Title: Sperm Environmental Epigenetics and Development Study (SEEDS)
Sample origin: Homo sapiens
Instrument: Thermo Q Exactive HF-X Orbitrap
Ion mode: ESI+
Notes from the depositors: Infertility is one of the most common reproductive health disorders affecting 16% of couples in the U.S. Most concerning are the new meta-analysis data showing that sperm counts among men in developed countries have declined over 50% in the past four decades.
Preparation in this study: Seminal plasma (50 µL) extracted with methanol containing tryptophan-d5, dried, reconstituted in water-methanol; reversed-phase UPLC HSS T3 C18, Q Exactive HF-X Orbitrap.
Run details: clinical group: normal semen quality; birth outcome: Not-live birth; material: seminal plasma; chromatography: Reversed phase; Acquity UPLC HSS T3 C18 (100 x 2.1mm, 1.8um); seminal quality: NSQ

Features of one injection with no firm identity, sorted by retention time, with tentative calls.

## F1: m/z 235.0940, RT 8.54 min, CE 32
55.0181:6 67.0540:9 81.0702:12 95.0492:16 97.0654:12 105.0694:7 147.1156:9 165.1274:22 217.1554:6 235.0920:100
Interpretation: By mass alone: 105.0694 C8H9+, 97.0654 C6H9O+, 95.0492 C6H7O+, 81.0702 C6H9+, 67.0540 C5H7+, 55.0181 C3H3O+. The spectrum may be mixed.

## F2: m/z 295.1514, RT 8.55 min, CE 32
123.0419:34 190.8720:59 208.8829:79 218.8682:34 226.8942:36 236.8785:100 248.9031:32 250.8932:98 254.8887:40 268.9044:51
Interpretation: Likely inorganic or metal-containing ion. A better scan would help confirm this. The spectrum may be mixed.

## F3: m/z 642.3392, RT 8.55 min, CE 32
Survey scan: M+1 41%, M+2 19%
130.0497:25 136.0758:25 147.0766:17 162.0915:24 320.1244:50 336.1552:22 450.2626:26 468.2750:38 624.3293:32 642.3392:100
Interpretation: Precursor loses H2O to 624.3293. By mass alone: 147.0766 C5H11N2O3+, 136.0758 C8H10NO+, 130.0497 C5H8NO3+. Formula candidates: C34H48N3O9+ (92% of fragment height).

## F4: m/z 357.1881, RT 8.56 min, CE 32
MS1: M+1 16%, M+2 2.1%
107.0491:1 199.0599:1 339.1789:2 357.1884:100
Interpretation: Ion formula probably C16H30NaO7+.
Fragment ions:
m/z 107.0491 C7H7O+
m/z 339.1789 C16H28NaO6+
m/z 357.1884 precursor

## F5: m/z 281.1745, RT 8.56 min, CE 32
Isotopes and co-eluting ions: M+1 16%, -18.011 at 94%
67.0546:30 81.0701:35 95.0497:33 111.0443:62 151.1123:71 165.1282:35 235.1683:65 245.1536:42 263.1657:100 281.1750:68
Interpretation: Composition C16H25O4+; not identified further.
Fragment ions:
m/z 67.0546 C5H7+
m/z 81.0701 C6H9+
m/z 95.0497 C6H7O+
m/z 111.0443 C6H7O2+
m/z 151.1123 C10H15O+
m/z 165.1282 C11H17O+
m/z 245.1536 C16H21O2+
m/z 281.1750 precursor

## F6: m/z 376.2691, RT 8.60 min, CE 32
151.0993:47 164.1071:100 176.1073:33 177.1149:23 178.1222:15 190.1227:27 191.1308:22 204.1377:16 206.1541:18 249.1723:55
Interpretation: Formula candidates: C19H38NO6+ (80% of fragment height). If C19H38NO6+: assigned ions: 206.1541 C13H20NO+, 204.1377 C13H18NO+, 190.1227 C12H16NO+, 178.1222 C11H16NO+, 176.1073 C11H14NO+, 164.1071 C10H14NO+. The spectrum may be mixed.

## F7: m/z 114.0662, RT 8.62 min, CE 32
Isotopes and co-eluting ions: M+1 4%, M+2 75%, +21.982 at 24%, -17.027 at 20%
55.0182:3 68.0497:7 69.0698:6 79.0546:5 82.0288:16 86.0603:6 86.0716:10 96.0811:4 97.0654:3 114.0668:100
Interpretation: Composition C4H8N3O+; not identified further.

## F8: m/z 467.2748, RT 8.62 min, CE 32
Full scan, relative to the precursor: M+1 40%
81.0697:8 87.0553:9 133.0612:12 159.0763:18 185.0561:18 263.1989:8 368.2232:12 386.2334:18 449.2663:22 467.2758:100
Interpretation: Ion formula probably C24H39N2O7+.
Fragment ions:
m/z 81.0697 C6H9+
m/z 87.0553 C3H7N2O+
m/z 133.0612 C4H9N2O3+
m/z 159.0763 C6H11N2O3+
m/z 185.0561 C7H9N2O4+
m/z 368.2232 C23H30NO3+
m/z 386.2334 C23H32NO4+
m/z 449.2663 C24H37N2O6+
m/z 467.2758 precursor

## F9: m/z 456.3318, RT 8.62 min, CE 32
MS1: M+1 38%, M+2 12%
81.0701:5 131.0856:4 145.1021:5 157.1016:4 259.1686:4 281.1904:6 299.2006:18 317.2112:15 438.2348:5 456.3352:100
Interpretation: By mass alone: 157.1016 C12H13+, 131.0856 C10H11+, 81.0701 C6H9+.

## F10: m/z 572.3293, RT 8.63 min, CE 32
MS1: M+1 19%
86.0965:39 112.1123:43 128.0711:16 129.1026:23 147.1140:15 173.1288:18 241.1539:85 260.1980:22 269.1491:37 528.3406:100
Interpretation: Precursor loses CO2 to 528.3406. By mass alone: 173.1288 C8H17N2O2+, 129.1026 C6H13N2O+, 128.0711 C6H10NO2+, 112.1123 C7H14N+, 86.0965 C5H12N+. Formula candidates: C26H46N5O9+ (89% of fragment height).

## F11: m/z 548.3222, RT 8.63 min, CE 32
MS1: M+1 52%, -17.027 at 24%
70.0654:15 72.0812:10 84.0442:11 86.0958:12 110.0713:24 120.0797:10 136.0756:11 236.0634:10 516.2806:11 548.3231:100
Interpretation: Ion formula probably C30H46NO8+. A better scan would help confirm this.

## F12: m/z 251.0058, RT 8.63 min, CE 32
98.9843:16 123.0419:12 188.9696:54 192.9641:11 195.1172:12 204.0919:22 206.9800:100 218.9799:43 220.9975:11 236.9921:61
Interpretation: Likely inorganic or metal-containing ion. The spectrum may be mixed.

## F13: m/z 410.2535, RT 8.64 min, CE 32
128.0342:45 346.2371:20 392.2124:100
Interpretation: Composition C22H36NO6+; not identified further. A better scan would help confirm this. The spectrum may be mixed.

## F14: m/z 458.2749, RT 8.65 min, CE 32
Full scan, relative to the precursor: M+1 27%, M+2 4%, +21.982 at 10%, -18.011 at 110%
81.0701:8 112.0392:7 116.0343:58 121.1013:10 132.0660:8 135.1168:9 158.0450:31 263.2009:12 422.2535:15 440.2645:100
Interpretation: Ion formula probably C23H40NO8+.
Fragment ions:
m/z 81.0701 C6H9+
m/z 112.0392 C5H6NO2+
m/z 116.0343 C4H6NO3+
m/z 121.1013 C9H13+
m/z 132.0660 C5H10NO3+
m/z 135.1168 C10H15+
m/z 158.0450 C6H8NO4+
m/z 263.2009 C17H27O2+
m/z 422.2535 C23H36NO6+
m/z 440.2645 C23H38NO7+

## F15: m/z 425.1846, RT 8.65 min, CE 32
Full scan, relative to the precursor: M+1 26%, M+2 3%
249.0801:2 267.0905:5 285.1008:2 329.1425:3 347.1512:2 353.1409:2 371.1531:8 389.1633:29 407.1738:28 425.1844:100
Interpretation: Precursor loses H2O to 407.1738, 2 H2O to 389.1633, 3 H2O to 371.1531.

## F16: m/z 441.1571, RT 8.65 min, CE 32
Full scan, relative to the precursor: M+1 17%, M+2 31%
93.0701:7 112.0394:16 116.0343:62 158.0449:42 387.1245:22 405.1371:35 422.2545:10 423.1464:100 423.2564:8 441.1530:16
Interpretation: Precursor loses H2O to 423.1464, 2 H2O to 405.1371. Formula candidates: C24H26ClN2O4+ (82% of fragment height); C20H26N4NaO4S+ (89% of fragment height). Top candidate: [M+H]+ of C24H25ClN2O4. If C24H26ClN2O4+: main product ions: 423.1464 C24H24ClN2O3+, 405.1371 C24H22ClN2O2+, 158.0449 C6H8NO4+, 116.0343 C4H6NO3+, 112.0394 C5H6NO2+, 93.0701 C7H9+.

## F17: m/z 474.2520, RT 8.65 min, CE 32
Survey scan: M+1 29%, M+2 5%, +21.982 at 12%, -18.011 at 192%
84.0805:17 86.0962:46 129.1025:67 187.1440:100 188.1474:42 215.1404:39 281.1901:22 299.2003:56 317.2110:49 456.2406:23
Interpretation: Ion C23H40NO7S+, likely [M+H]+ of C23H39NO7S; structure open. A better scan would help confirm this.
Fragment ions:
m/z 84.0805 C5H10N+
m/z 86.0962 C5H12N+
m/z 281.1901 C20H25O+
m/z 299.2003 C20H27O2+
m/z 317.2110 C20H29O3+
m/z 456.2406 C23H38NO6S+

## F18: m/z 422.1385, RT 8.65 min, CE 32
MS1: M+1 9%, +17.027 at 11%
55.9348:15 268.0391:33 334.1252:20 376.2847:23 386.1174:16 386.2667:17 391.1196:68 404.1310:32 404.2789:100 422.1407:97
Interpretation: Precursor loses 2 H2O to 386.1174.

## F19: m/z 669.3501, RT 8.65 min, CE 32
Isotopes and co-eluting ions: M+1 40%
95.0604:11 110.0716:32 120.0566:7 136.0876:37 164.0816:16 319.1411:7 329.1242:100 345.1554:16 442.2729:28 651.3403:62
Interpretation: Precursor loses H2O to 651.3403. By mass alone: 110.0716 C5H8N3+, 95.0604 C5H7N2+.

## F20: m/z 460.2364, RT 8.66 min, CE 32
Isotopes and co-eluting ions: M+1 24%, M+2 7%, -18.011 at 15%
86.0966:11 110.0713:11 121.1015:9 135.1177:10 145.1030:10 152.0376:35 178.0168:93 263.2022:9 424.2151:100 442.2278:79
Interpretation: Precursor loses 2 H2O to 424.2151. By mass alone: 121.1015 C9H13+, 110.0713 C5H8N3+, 86.0966 C5H12N+.

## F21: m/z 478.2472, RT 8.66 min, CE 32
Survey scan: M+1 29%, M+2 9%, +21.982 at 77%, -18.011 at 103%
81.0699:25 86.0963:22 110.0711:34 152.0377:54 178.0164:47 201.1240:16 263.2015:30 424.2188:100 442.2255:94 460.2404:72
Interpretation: Precursor loses 2 H2O to 442.2255. By mass alone: 110.0711 C5H8N3+, 86.0963 C5H12N+, 81.0699 C6H9+.

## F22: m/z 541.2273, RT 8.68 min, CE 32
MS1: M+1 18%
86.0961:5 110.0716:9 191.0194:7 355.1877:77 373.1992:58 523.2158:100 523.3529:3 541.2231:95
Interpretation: Precursor loses H2O to 523.2158. Formula candidates: C20H38N4O11P+ (95% of fragment height). Top candidate: [M+H]+ of C20H37N4O11P. If C20H38N4O11P+: fragments: 523.2158 C20H36N4O10P+, 110.0716 C5H8N3+, 86.0961 C5H12N+.

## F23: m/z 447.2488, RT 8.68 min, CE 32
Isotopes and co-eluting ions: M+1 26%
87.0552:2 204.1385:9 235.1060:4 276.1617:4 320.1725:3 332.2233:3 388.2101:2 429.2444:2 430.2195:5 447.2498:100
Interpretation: Ion formula probably C24H35N2O6+.
Fragment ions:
m/z 87.0552 C3H7N2O+
m/z 204.1385 C13H18NO+
m/z 320.1725 C17H24N2O4+•
m/z 332.2233 C20H30NO3+
m/z 447.2498 precursor

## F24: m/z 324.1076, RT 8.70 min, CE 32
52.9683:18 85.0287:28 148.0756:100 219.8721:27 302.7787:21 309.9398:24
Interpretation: Ion formula probably C15H18NO7+.
Fragment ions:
m/z 85.0287 C4H5O2+
m/z 148.0756 C9H10NO+

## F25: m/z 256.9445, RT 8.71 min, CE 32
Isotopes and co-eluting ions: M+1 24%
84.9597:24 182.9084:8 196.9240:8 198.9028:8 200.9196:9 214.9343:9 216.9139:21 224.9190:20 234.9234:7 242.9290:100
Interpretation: Likely inorganic or metal-containing ion.

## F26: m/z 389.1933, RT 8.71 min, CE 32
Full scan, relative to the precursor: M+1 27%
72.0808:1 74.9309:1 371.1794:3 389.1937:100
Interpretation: Ion formula probably C20H30NaO6+.

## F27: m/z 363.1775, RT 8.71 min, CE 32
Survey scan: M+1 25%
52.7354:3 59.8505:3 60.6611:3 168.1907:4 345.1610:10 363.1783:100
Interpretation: Ion formula probably C18H28NaO6+. A better scan would help confirm this.

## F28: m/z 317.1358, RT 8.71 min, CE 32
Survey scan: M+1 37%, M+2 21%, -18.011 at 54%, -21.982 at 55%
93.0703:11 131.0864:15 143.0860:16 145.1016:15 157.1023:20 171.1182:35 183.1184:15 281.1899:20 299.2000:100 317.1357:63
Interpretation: Ion formula probably C16H22NaO5+. The call may need more than this one scan.

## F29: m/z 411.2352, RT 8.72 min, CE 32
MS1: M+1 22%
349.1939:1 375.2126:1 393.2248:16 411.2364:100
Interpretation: Ion formula probably C20H36NaO7+. A better scan would help confirm this.
Fragment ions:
m/z 393.2248 C20H34NaO6+
m/z 411.2364 precursor

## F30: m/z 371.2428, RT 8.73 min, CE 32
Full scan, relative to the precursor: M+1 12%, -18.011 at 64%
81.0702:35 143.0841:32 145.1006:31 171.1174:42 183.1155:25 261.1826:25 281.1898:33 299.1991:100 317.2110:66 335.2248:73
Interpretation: Composition C20H35O6+; not identified further.
Fragment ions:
m/z 81.0702 C6H9+
m/z 145.1006 C11H13+
m/z 171.1174 C13H15+
m/z 281.1898 C20H25O+
m/z 317.2110 C20H29O3+

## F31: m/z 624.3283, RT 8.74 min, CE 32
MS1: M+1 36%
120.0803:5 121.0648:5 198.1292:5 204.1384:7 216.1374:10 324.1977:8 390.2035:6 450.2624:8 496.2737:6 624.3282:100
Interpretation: By mass alone: 121.0648 C8H9O+, 120.0803 C8H10N+.

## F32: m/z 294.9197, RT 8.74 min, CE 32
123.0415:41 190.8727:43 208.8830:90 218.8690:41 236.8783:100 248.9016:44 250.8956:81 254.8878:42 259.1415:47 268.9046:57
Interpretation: Likely inorganic or metal-containing ion. The spectrum may be mixed.

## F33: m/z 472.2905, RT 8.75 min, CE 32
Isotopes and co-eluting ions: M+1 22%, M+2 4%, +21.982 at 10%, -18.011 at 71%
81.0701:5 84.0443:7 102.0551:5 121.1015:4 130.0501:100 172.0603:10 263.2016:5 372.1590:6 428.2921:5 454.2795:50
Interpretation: Ion formula probably C24H42NO8+. Another ion of the same compound would help confirm this.
Fragment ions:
m/z 81.0701 C6H9+
m/z 84.0443 C4H6NO+
m/z 102.0551 C4H8NO2+
m/z 121.1015 C9H13+
m/z 130.0501 C5H8NO3+
m/z 172.0603 C7H10NO4+
m/z 263.2016 C17H27O2+
m/z 454.2795 C24H40NO7+

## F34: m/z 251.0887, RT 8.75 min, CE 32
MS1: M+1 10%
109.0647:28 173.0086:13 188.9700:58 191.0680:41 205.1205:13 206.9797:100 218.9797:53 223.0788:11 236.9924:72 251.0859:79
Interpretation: Precursor loses C2H4O2 to 191.0680. By mass alone: 109.0647 C7H9O+.
